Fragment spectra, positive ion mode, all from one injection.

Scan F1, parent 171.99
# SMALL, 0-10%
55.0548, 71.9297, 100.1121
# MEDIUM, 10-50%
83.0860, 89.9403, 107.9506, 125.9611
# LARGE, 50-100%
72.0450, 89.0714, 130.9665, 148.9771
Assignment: Reads as inorganic or metal-containing ion. Eluted at 68 s.

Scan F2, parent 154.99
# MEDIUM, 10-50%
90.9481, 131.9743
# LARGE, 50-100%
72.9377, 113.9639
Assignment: Reads as inorganic or metal-containing ion. Eluted at 68 s.

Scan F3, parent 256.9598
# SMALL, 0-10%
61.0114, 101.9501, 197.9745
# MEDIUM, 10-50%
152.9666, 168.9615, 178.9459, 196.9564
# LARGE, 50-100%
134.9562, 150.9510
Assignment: Reads as inorganic or metal-containing ion. Eluted at 69 s.

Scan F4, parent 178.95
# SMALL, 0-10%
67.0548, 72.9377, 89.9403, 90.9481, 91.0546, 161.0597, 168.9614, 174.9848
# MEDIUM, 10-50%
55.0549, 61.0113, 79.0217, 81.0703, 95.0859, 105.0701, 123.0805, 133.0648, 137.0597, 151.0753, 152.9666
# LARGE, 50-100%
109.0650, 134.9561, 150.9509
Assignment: Reads as inorganic or metal-containing ion. This scan alone may not settle the call. Eluted at 69 s.

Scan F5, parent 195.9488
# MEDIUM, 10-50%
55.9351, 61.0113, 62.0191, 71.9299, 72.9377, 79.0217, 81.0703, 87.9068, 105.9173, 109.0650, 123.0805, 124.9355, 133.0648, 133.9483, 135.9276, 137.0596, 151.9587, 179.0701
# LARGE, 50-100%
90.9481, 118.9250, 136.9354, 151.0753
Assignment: Reads as inorganic or metal-containing ion. Eluted at 69 s.

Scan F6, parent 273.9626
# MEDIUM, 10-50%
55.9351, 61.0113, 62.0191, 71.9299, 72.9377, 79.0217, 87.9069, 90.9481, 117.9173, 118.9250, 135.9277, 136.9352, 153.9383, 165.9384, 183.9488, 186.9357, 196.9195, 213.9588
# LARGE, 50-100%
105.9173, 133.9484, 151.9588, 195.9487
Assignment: Reads as inorganic or metal-containing ion. Eluted at 69 s.

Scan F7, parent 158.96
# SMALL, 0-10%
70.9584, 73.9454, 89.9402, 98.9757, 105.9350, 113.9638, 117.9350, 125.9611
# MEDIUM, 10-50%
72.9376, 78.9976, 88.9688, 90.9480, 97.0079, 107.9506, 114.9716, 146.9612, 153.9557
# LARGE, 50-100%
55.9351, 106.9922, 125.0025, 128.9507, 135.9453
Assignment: Reads as inorganic or metal-containing ion. Eluted at 70 s.

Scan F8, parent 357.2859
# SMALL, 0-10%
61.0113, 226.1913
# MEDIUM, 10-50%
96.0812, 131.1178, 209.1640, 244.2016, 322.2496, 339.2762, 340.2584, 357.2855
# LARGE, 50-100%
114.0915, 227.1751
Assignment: Small ions: 131.1178 C6H15N2O+, 114.0915 C6H12NO+, 96.0812 C6H10N+. Eluted at 70 s.

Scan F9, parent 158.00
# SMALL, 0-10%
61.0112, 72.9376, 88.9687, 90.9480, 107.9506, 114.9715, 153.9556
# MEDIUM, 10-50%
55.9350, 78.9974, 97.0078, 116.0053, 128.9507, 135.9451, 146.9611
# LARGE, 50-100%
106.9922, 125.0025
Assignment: Reads as inorganic or metal-containing ion. Eluted at 70 s.

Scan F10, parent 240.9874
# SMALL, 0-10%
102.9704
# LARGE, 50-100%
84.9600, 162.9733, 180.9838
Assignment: Reads as inorganic or metal-containing ion. This scan alone may not settle the call. Eluted at 70 s.

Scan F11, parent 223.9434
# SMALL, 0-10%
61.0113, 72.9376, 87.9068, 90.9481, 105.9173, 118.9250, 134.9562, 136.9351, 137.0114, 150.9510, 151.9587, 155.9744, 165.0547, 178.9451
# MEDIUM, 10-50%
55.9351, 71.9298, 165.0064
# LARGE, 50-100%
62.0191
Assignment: Reads as inorganic or metal-containing ion. Eluted at 70 s.

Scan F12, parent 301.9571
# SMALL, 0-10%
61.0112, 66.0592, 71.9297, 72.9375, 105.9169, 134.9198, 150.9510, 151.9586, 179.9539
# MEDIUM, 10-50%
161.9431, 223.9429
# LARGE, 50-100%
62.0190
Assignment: Reads as inorganic or metal-containing ion. Eluted at 71 s.

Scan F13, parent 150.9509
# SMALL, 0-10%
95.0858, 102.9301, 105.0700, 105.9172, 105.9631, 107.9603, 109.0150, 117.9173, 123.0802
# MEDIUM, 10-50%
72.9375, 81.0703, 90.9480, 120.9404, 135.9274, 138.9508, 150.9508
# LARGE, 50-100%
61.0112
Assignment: Reads as inorganic or metal-containing ion. Eluted at 71 s.

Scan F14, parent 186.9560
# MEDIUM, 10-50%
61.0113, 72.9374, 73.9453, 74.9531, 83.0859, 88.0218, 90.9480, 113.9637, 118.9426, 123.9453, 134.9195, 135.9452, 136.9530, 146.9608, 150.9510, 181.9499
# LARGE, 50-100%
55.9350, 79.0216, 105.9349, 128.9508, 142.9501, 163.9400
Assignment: Reads as inorganic or metal-containing ion. Eluted at 71 s.

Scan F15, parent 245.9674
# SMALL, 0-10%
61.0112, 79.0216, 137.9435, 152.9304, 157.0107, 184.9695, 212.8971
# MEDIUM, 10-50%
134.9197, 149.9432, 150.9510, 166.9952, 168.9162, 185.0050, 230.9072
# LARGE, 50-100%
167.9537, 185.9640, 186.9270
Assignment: Reads as inorganic or metal-containing ion. Eluted at 71 s.

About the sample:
Species: Euphorbiaceae
MS platform: Q-Exactive Plus
Preparation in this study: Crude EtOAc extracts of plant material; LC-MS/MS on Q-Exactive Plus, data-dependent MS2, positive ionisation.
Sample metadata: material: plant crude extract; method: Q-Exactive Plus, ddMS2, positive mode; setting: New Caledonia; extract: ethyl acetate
Study: New Caledonian Euphorbiaceae part2
